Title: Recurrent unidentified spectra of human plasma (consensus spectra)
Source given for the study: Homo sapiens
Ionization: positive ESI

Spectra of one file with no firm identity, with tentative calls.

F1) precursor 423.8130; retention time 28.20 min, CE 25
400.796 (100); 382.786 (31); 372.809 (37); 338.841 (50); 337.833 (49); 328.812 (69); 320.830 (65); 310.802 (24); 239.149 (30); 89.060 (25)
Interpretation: Reads as inorganic or metal-containing ion.

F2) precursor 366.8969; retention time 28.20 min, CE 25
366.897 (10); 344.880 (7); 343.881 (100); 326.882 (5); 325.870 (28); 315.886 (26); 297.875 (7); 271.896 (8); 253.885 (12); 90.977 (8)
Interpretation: Reads as inorganic or metal-containing ion.

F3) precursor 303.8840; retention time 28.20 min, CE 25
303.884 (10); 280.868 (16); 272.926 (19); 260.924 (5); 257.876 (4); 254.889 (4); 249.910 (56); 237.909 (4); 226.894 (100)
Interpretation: Reads as inorganic or metal-containing ion.

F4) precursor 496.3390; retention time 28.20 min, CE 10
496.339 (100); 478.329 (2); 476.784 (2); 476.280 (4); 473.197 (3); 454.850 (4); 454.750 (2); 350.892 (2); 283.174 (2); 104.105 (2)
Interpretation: Tentative composition C24H51NO7P+.

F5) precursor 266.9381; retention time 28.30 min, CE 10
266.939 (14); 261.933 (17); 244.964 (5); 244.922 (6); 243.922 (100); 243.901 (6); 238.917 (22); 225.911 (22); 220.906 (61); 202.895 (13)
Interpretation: Reads as inorganic or metal-containing ion.

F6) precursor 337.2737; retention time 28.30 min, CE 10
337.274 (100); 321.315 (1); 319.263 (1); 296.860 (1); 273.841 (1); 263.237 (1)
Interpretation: Ion formula C21H37O3+; adduct and structure open.

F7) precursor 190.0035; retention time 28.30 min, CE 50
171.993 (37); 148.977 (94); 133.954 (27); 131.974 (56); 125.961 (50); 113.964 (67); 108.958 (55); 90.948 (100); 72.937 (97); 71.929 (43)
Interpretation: Reads as inorganic or metal-containing ion.

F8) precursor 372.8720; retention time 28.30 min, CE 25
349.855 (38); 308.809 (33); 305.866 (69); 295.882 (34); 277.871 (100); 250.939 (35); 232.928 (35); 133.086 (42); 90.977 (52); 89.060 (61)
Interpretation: Reads as inorganic or metal-containing ion.

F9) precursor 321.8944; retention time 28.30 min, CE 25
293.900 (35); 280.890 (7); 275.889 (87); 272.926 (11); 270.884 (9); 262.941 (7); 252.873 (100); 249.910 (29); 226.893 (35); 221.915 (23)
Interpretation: Reads as inorganic or metal-containing ion.

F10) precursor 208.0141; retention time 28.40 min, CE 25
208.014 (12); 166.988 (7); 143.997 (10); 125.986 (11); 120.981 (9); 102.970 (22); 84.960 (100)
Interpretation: Reads as inorganic or metal-containing ion.

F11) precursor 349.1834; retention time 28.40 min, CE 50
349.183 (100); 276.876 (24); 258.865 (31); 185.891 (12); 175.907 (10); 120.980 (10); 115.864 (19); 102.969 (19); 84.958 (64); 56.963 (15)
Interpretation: Tentative composition C14H30NaO8+. Another ion of the same compound would help confirm this. Some main peaks are unassigned, so the spectrum may be mixed.

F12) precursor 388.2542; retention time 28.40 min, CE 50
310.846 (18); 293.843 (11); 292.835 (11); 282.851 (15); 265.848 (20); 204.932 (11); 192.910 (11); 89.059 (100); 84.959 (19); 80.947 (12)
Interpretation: Tentative composition C16H38NO9+. Some main peaks are unassigned, so the spectrum may be mixed.

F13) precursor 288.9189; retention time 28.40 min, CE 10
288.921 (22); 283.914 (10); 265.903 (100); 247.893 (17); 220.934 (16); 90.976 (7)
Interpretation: Reads as inorganic or metal-containing ion.

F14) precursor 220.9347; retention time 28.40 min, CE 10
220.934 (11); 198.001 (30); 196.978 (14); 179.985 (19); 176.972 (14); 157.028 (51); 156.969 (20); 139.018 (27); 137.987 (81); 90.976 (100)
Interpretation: Reads as inorganic or metal-containing ion.

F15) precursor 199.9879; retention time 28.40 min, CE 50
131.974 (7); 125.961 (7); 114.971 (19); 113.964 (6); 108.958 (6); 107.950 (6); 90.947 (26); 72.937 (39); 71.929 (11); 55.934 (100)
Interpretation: Reads as inorganic or metal-containing ion.

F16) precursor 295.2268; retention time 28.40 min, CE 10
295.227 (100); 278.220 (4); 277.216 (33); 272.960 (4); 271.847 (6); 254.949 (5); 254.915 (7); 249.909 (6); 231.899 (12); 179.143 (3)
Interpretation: C18H31O3+; most likely C18H30O3 as [M+H]+. No structure assigned.

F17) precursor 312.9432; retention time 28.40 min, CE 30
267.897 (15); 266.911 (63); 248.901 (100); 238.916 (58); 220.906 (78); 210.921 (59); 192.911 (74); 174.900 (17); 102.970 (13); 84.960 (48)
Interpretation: Reads as inorganic or metal-containing ion.

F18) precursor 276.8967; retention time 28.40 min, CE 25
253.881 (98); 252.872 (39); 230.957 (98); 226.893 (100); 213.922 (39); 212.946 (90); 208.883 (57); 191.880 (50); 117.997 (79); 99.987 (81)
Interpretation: Reads as inorganic or metal-containing ion.

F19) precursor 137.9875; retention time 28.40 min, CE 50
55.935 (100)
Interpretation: Reads as inorganic or metal-containing ion.

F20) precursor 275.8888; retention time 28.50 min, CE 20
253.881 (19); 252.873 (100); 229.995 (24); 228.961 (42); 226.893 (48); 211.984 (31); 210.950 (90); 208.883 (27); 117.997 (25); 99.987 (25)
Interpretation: Reads as inorganic or metal-containing ion.

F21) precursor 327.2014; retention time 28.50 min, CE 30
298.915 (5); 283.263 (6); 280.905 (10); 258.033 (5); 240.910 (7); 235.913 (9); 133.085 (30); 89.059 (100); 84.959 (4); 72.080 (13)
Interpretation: Tentative composition C14H31O8+.

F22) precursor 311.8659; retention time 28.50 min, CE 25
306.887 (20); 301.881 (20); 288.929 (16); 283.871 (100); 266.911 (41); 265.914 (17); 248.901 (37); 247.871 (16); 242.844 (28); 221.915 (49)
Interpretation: Reads as inorganic or metal-containing ion.

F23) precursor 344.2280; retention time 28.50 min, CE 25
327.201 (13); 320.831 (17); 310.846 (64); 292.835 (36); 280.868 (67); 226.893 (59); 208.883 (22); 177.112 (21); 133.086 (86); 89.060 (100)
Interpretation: Likely heptaethylene glycol, OCCOCCOCCOCCOCCOCCOCCO or a close isomer (C14H30O8, [M+NH4]+). Some main peaks are unassigned, so the spectrum may be mixed.

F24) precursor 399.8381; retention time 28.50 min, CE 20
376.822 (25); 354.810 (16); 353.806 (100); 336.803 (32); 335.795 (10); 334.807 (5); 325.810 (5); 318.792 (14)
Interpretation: Reads as inorganic or metal-containing ion.

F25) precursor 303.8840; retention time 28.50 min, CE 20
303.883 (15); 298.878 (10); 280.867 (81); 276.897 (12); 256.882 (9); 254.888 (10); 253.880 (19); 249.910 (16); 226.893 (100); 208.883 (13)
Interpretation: Reads as inorganic or metal-containing ion.

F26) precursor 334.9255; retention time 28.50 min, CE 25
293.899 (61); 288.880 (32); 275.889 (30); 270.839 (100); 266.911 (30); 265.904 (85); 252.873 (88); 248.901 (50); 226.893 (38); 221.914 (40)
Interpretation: Reads as inorganic or metal-containing ion.

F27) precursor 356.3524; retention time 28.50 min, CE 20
356.352 (100) [C22H46NO2+ (precursor)]; 332.807 (4); 311.294 (15) [C20H39O2+ (C2H7N lost)]; 310.937 (3); 309.901 (3); 292.927 (4); 265.253 (2); 168.920 (3); 90.091 (5) [C4H12NO+]; 72.081 (38) [C4H10N+]
Interpretation: Tentative composition C22H46NO2+.
Chance of each structure for C22H45NO2 [M+H]+: 2-(dimethylamino)ethyl octadecanoate, CCCCCCCCCCCCCCCCCC(=O)OCCN(C)C (4%); N-(3-hydroxybutyl)octadecanamide, CCCCCCCCCCCCCCCCCC(=O)NCCC(C)O (4%); N-(4-hydroxybutyl)octadecanamide, CCCCCCCCCCCCCCCCCC(=O)NCCCCO (4%); 4-aminobutyl octadecanoate, CCCCCCCCCCCCCCCCCC(=O)OCCCCN (3%); none of these (85%)

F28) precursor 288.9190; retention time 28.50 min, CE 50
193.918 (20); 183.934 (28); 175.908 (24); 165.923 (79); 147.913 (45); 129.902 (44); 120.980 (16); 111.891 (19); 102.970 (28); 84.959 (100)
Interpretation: Reads as inorganic or metal-containing ion.

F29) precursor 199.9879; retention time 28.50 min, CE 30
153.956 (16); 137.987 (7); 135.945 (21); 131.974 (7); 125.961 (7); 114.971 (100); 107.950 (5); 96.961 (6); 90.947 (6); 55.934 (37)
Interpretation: Reads as inorganic or metal-containing ion.

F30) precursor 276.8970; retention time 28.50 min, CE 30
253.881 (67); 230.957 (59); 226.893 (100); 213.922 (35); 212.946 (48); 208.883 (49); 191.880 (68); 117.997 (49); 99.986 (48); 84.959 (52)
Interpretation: Reads as inorganic or metal-containing ion.
